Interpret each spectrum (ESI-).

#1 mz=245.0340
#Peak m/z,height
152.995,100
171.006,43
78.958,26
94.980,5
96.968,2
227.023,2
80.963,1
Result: Ranked ion formulas (unconfirmed): C6H15O6P2-, score 0.79; C8H10N2O5P-, score 0.08. If right, neutral C6H16O6P2, [M-H]-. The spectrum may be mixed. Eluted at 8.5 min. CE 30.

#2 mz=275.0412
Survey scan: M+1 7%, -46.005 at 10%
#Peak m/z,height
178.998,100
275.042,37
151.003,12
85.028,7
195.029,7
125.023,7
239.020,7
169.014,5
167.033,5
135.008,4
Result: Tentative composition C10H11O9-. Confidence 0.66. Eluted at 8.6 min. CE 30.
Assigned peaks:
275.042 = C10H11O9- (precursor)
239.020 = C10H7O7-
195.029 = C9H7O5-
169.014 = C7H5O5-
167.033 = C8H7O4-
125.023 = C6H5O3-
85.028 = C4H5O2-

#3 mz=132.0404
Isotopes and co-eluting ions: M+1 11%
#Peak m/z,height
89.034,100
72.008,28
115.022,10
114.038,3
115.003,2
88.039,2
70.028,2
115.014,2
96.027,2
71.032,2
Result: Composition C3H6N3O3-; not identified further. A better scan would help confirm this. Confidence 0.90. Eluted at 8.6 min. CE 30.
Assigned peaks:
89.034 = C2H5N2O2-
72.008 = C2H2NO2-

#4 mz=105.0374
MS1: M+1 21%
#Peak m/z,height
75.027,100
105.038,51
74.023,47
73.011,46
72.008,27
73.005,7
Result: Tentative composition C3H6NO3-. The selected precursor is its M+1 isotope peak. Eluted at 8.5 min. CE 30.

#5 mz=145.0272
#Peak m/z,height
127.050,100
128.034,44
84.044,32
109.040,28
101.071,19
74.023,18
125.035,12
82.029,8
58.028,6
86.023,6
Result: No confident match or formula. The spectrum may be mixed. Eluted at 8.5 min. CE 30.

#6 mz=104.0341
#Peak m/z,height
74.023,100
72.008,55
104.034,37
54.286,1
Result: Ion C3H6NO3-, likely [M-H]- of C3H7NO3; structure open. A better scan would help confirm this. Confidence 0.84. Eluted at 8.5 min. CE 30.
Ranked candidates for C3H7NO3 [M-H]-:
SERINE, NC(CO)C(=O)O 0.13
2,3-dihydroxypropanamide, NC(=O)C(O)CO 0.03
other 0.84
Assigned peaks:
104.034 = C3H6NO3- (precursor)
74.023 = C2H4NO2-
72.008 = C2H2NO2-

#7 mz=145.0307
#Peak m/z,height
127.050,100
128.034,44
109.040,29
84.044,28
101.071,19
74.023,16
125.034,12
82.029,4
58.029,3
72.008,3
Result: Unknown. The spectrum may be mixed. Eluted at 8.5 min. CE 30.

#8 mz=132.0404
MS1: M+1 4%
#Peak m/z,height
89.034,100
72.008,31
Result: Ion C3H6N3O3-, likely [M-H]- of C3H7N3O3; structure open. A better scan would help confirm this. Confidence 0.79. Eluted at 8.5 min. CE 30.
Ranked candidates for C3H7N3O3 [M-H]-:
2-ureidoglycine, NC(=O)NC(N)C(=O)O 0.12
2-(carbamoylamino)-2-hydroxyacetamide, NC(=O)NC(O)C(N)=O 0.06
2-(2-carbamoylhydrazinyl)acetic acid, NC(=O)NNCC(=O)O 0.04
N-(Carboxyaminomethyl)urea, NC(=O)NCNC(=O)O 0.03
other 0.75
Assigned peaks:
89.034 = C2H5N2O2-
72.008 = C2H2NO2-

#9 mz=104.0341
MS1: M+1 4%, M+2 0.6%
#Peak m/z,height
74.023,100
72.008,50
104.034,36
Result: Ion C3H6NO3-, likely [M-H]- of C3H7NO3; structure open. A better scan would help confirm this. Confidence 0.84. Eluted at 8.5 min. CE 30.
Ranked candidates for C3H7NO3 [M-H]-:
SERINE, NC(CO)C(=O)O 0.13
2,3-dihydroxypropanamide, NC(=O)C(O)CO 0.03
other 0.84
Assigned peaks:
104.034 = C3H6NO3- (precursor)
74.023 = C2H4NO2-
72.008 = C2H2NO2-

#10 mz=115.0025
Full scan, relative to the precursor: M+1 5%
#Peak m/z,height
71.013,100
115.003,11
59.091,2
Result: Ion C4H3O4-, likely [M-H]- of C4H4O4; structure open. A better scan would help confirm this. Confidence 0.77. Eluted at 8.6 min. CE 30.
Ranked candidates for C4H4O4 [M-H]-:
Fumaric acid, O=C(O)C=CC(=O)O 0.14
other 0.86
Assigned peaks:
115.003 = C4H3O4- (precursor)
71.013 = C3H3O2-

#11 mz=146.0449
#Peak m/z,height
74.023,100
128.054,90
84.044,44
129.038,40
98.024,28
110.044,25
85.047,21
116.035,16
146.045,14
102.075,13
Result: [M-H]- of C5H9NO4; a weak lead is N-acetylserine, CC(=O)NC(CO)C(=O)O or something close to it. Class: Carboxylic acids and derivatives. Confidence 0.55. The spectrum may be mixed. Eluted at 8.5 min. CE 30.
Ranked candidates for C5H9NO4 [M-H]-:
N-acetylserine, CC(=O)NC(CO)C(=O)O 0.27
other 0.73
Assigned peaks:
146.045 = C5H8NO4- (precursor)
116.035 = C4H6NO3-
98.024 = C4H4NO2-
84.044 = C4H6NO-
74.023 = C2H4NO2-

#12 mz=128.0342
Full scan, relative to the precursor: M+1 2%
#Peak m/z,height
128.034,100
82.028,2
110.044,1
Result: Composition C5H6NO3-; not identified further. A better scan would help confirm this. Confidence 0.92. Eluted at 8.5 min. CE 30.
Assigned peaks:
128.034 = C5H6NO3- (precursor)
82.028 = C4H4NO-

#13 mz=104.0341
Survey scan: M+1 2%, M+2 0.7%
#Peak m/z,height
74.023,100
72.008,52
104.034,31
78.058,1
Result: Tentative composition C3H6NO3-. Confidence 0.51. Eluted at 8.6 min. CE 30.
Ranked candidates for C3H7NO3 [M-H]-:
SERINE, NC(CO)C(=O)O 0.46
other 0.54
Assigned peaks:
104.034 = C3H6NO3- (precursor)
74.023 = C2H4NO2-
72.008 = C2H2NO2-

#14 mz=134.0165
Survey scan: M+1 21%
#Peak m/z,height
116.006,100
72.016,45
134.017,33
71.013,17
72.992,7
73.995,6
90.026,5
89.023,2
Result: Tentative composition C4H5O5-. The selected precursor is its M+1 isotope peak. Eluted at 8.6 min. CE 30.

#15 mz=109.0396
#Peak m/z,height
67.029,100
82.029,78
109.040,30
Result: Tentative composition C5H5N2O-. Another ion of the same compound would help confirm this. Confidence 0.53. Eluted at 8.5 min. CE 30.
Assigned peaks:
109.040 = C5H5N2O- (precursor)
82.029 = C4H4NO-
67.029 = C3H3N2-

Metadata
Source: Arabidopsis thaliana
MS platform: Thermo Q Exactive HF hybrid Orbitrap
Material: plant tissue
Method: HILIC amide, negative mode
Data set: Arabidopsis Nit1 knockout metabolomics
